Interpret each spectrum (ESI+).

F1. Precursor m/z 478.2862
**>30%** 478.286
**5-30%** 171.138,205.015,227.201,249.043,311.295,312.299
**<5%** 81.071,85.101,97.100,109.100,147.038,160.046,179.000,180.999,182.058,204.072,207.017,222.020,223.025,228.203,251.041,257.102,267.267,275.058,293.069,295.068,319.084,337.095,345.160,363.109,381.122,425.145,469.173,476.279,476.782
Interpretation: No confident formula. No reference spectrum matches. It comes off at 475 s.

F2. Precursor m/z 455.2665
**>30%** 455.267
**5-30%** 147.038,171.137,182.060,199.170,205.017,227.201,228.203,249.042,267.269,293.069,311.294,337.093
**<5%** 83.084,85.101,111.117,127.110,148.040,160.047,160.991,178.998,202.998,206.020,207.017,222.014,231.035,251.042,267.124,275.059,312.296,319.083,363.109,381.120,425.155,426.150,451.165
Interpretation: No confident formula. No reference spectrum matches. It comes off at 476 s.

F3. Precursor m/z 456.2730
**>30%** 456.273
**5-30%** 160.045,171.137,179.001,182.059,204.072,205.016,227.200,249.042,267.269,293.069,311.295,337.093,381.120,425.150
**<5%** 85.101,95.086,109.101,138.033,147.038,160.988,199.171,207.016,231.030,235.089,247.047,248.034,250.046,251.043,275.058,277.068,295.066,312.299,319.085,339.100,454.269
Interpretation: No confident formula. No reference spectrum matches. It comes off at 476 s.

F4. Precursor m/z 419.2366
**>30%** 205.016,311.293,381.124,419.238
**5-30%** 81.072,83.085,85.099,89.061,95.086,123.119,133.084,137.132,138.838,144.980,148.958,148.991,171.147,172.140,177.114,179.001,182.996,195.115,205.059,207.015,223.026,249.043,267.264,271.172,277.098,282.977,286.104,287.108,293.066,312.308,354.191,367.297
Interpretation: No confident formula. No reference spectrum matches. It comes off at 477 s.

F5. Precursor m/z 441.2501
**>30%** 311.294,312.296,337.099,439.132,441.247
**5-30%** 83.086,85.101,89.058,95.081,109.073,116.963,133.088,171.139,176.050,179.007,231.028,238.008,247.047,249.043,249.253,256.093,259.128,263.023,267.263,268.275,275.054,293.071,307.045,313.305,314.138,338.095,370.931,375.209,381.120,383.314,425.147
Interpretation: No confident formula. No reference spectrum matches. It comes off at 477 s.

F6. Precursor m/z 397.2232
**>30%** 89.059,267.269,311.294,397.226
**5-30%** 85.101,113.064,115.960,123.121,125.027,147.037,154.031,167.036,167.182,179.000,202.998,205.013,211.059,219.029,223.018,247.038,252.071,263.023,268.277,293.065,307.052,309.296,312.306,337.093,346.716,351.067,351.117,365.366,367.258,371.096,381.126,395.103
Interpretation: No confident formula. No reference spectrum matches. It comes off at 479 s.

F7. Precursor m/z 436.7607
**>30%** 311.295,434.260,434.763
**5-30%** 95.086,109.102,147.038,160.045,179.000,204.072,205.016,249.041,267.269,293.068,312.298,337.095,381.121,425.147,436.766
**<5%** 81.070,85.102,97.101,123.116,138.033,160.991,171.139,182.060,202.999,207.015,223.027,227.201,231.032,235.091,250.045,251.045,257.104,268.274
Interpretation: No confident formula. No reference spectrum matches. It comes off at 480 s.

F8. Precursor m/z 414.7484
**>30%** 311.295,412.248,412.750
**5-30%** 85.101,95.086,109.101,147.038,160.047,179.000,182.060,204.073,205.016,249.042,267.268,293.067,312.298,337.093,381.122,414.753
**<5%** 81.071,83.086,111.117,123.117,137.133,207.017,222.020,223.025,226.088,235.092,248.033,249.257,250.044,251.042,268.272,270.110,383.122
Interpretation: No confident formula. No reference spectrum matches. It comes off at 480 s.

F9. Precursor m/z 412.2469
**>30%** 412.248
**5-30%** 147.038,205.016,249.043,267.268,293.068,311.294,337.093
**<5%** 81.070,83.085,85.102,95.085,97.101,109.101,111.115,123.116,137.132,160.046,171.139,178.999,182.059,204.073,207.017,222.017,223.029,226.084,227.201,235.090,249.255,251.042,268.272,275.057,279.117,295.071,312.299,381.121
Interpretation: No confident formula. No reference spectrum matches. It comes off at 481 s.

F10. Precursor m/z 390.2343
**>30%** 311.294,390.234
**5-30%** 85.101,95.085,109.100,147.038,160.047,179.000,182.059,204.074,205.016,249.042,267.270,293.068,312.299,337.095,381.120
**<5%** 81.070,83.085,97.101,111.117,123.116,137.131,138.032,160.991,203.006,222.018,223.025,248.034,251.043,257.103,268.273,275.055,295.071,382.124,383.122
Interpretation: No confident formula. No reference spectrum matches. It comes off at 482 s.

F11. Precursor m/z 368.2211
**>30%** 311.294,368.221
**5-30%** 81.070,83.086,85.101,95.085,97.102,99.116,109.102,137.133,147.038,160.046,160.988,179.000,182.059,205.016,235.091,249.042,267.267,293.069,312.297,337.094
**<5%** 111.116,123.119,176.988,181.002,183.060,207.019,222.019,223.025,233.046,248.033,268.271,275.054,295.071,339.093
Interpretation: No confident formula. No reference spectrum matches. It comes off at 482 s.

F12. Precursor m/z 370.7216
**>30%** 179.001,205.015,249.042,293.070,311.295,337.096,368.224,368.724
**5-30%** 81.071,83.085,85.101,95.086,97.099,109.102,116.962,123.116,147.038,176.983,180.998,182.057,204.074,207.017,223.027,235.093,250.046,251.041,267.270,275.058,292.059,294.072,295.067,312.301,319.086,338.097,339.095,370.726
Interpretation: No confident formula. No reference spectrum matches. It comes off at 484 s.

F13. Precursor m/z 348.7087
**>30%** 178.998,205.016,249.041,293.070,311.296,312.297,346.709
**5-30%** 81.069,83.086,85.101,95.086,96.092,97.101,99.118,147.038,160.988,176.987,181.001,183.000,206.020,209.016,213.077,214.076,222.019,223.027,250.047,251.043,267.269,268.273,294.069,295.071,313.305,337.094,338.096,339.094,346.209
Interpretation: No confident formula. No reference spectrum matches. It comes off at 485 s.

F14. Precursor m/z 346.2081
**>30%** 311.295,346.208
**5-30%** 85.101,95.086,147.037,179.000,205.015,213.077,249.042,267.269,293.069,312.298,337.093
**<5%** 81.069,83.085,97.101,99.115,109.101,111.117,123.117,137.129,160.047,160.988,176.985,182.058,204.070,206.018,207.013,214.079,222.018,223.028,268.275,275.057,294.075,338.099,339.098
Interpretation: No confident formula. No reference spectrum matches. It comes off at 486 s.

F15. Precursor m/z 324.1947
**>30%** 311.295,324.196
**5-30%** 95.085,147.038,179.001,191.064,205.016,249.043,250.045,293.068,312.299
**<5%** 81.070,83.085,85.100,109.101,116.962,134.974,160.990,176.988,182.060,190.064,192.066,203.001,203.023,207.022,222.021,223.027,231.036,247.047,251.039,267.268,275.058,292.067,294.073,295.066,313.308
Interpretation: No confident formula. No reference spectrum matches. It comes off at 486 s.

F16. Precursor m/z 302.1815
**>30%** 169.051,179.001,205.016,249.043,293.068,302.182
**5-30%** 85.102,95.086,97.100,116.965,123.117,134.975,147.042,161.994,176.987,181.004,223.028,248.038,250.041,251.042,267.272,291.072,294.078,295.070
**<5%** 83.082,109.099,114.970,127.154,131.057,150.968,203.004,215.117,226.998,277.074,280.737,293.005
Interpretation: No confident formula. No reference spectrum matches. It comes off at 487 s.

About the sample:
Organism or sample type: Homo sapiens
MS platform: maXis
Study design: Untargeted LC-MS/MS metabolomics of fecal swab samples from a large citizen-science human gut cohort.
Material: feces
Extract: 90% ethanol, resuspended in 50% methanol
Title: AmericanGut3K dataset
Repository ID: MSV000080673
